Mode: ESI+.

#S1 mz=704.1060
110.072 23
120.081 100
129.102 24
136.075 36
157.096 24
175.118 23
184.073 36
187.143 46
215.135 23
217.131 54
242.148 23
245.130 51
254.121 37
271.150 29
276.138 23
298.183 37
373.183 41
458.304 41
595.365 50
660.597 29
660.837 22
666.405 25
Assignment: By mass alone: 129.102 C6H13N2O+, 120.081 C8H10N+. Possible markers: 120.081 (phenylalanine immonium). Elutes at 4.4 min.

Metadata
Organism: Mus musculus
Mass spectrometer: impact
Material: caecum tissue
Extract: methanol-water (1:1)
Method: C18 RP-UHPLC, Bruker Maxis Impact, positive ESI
Health: colorectal cancer
Study: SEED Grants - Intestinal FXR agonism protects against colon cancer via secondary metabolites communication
